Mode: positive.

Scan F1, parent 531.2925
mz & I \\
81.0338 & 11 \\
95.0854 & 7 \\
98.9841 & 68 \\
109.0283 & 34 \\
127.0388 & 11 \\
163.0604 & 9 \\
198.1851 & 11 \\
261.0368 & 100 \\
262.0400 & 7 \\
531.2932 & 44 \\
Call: Low-mass fragments fit 95.0854 C7H11+, 81.0338 C5H5O+. Tentative formulas, best first: C28H44NaO8+ 0.20. RT = 492 s

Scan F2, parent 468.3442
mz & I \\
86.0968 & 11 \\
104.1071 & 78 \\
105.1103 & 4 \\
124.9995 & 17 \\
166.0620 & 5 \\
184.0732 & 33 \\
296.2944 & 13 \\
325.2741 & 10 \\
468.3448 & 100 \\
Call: Probably LPC O-15:0, C23H50NO6P, as [M+H]+. (p = 0.81). RT = 555 s.
Peaks:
- 468.3448: C23H51NO6P+ precursor
- 325.2741: C20H37O3+
- 296.2944: C19H38NO+
- 184.0732: C5H15NO4P+
- 166.0620: C5H13NO3P+
- 124.9995: C2H6O4P+
- 104.1071: C5H14NO+
- 86.0968: C5H12N+

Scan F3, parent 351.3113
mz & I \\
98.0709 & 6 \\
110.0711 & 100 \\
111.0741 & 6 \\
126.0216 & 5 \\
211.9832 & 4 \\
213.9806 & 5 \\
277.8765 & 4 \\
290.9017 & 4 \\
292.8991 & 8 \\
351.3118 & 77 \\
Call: Ion formula probably C20H39N4O+. (p = 0.70). RT = 560 s.
Peaks:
- 351.3118: C20H39N4O+ precursor
- 110.0711: C5H8N3+
- 98.0709: C4H8N3+

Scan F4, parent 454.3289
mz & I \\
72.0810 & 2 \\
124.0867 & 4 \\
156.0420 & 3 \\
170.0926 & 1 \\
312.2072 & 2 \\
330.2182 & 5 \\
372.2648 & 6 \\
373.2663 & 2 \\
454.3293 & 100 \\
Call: C22H49NO6P+; most likely C22H48NO6P as [M+H]+. No structure assigned. Class: Glycerophospholipids. This scan alone may not settle the call. (p = 0.86). RT = 565 s.
Candidates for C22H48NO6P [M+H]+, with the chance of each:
- CCCCCCCCCCCCCCCCOCC(O)COP(=O)(O)OCCNC, p=0.17
- none of these, p=0.83
Peaks:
- 454.3293: C22H49NO6P+ precursor
- 372.2648: C20H39NO3P+ (loss of C2H10O3)
- 156.0420: C3H11NO4P+
- 72.0810: C4H10N+

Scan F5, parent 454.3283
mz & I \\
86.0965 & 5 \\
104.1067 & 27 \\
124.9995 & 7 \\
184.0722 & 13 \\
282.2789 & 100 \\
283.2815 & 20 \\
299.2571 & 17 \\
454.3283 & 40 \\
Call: A weak lead: LPC O-14:0, C22H48NO6P, [M+H]+. This scan alone may not settle the call. (p = 0.68). RT = 530 s.
Peaks:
- 454.3283: C22H49NO6P+ precursor
- 299.2571: C18H35O3+
- 282.2789: C18H36NO+
- 124.9995: C2H6O4P+
- 104.1067: C5H14NO+
- 86.0965: C5H12N+

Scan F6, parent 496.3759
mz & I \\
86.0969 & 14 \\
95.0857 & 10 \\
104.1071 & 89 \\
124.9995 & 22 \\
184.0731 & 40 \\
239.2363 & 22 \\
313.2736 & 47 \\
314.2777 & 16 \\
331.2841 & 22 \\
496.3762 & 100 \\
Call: A weak lead: LPC O-17:0, C25H54NO6P, [M+H]+. This scan alone may not settle the call. (p = 0.54). RT = 659 s.
Peaks:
- 496.3762: C25H55NO6P+ precursor
- 313.2736: C19H37O3+
- 239.2363: C16H31O+
- 184.0731: C5H15NO4P+
- 124.9995: C2H6O4P+
- 104.1071: C5H14NO+
- 95.0857: C7H11+
- 86.0969: C5H12N+

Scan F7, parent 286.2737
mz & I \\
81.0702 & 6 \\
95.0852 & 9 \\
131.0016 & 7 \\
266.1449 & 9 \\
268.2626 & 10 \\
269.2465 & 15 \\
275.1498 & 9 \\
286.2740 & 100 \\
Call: [M+H]+ of C17H35NO2; a weak lead is Pentadecanoyl Ethanolamide, CCCCCCCCCCCCCCC(=O)NCCO or something close to it. (p = 0.61). RT = 688 s.
Candidates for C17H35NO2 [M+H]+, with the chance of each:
- Pentadecanoyl Ethanolamide, CCCCCCCCCCCCCCC(=O)NCCO, p=0.29
- none of these, p=0.71
Peaks:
- 286.2740: C17H36NO2+ precursor
- 269.2465: C17H33O2+ (loss of NH3)
- 268.2626: C17H34NO+ (loss of H2O)
- 95.0852: C7H11+
- 81.0702: C6H9+

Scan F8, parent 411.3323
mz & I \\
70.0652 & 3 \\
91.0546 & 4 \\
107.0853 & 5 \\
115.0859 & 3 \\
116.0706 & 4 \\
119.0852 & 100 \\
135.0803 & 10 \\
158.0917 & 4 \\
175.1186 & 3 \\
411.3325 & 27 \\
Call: Ion formula probably C22H43N4O3+. Another ion of the same compound would help confirm this. (p = 0.89). RT = 534 s.
Peaks:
- 411.3325: C22H43N4O3+ precursor
- 158.0917: C6H12N3O2+
- 135.0803: C9H11O+
- 119.0852: C9H11+
- 116.0706: C5H10NO2+
- 107.0853: C8H11+

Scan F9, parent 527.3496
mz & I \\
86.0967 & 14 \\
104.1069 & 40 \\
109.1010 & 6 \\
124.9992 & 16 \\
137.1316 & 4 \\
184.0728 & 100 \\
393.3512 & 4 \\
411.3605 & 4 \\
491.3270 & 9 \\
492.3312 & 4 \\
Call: Low-mass fragments fit 109.1010 C8H13+, 104.1069 C5H14NO+, 86.0967 C5H12N+. RT = 532 s

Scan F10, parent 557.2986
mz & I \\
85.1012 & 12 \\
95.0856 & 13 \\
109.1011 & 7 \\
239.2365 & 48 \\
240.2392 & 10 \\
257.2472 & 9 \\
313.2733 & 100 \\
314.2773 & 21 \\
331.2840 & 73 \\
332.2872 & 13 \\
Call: A weak lead: SQMG 16:0, C25H48O11S, [M+H]+. (p = 0.64). RT = 572 s.
Peaks:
- 331.2840: C19H39O4+
- 313.2733: C19H37O3+
- 257.2472: C16H33O2+
- 239.2365: C16H31O+
- 109.1011: C8H13+
- 95.0856: C7H11+
- 85.1012: C6H13+

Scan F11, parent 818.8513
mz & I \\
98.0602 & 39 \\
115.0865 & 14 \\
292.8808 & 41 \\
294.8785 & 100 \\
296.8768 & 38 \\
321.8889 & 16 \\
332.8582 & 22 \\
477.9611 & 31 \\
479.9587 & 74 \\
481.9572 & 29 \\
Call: Low-mass fragments fit 115.0865 C5H11N2O+, 98.0602 C5H8NO+. RT = 502 s

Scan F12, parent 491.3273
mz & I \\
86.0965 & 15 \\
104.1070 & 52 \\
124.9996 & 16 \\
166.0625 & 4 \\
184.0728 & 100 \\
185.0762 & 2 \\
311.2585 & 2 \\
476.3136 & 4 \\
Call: A weak lead: SM 19:2;O2, C24H47N2O6P, [M+H]+. (p = 0.66). RT = 534 s.
Peaks:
- 184.0728: C5H15NO4P+
- 166.0625: C5H13NO3P+
- 124.9996: C2H6O4P+
- 104.1070: C5H14NO+
- 86.0965: C5H12N+

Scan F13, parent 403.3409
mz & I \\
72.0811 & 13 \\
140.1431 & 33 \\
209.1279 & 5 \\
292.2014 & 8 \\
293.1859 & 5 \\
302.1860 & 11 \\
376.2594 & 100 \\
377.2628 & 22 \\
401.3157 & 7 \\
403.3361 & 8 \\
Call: Low-mass fragments fit 140.1431 C9H18N+, 72.0811 C4H10N+. RT = 496 s

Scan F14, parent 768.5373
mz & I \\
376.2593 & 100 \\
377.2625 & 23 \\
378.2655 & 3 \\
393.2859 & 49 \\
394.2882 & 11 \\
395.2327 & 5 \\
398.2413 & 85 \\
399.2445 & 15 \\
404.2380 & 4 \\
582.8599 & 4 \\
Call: Tentatively CC(C)(C)C(=O)Nc1cc(NC(=O)C(C)(C)C)cc(NC(=O)C(C)(C)C)c1 (C21H33N3O3, [2M+NH4]+). Class: Benzene and substituted derivatives. Another ion of the same compound would help confirm this. (p = 0.64). RT = 498 s.
Peaks:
- 404.2380: C30H30N+
- 395.2327: C24H31N2O3+
- 393.2859: C21H37N4O3+
- 376.2593: C21H34N3O3+

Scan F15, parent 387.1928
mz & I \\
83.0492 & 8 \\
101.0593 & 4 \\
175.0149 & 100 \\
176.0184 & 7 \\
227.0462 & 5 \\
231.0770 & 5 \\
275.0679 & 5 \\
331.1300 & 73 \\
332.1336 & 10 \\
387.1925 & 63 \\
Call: Ion formula probably C19H32O6P+. (p = 0.66). RT = 509 s.
Candidates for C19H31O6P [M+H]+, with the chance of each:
- CC(C)(C)c1ccc(OP2(=O)OCC(CO)(CO)CO2)c(C(C)(C)C)c1 (in silico), p=0.18
- none of these, p=0.82
Peaks:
- 387.1925: C19H32O6P+ precursor
- 331.1300: C15H24O6P+ (loss of C4H8)
- 275.0679: C11H16O6P+
- 231.0770: C10H16O4P+
- 227.0462: C10H12O4P+
- 175.0149: C6H8O4P+
- 101.0593: C5H9O2+
- 83.0492: C5H7O+

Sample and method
Organism or sample type: Pseudoceratina (sponge)
Preparation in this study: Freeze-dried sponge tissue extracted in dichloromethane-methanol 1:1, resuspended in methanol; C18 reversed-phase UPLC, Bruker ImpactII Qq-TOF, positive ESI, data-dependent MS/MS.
Sample metadata: method: C18 reversed phase, positive ESI, Bruker ImpactII Qq-TOF; extract: dichloromethane-methanol (1:1); material: frozen sponge tissue
Title: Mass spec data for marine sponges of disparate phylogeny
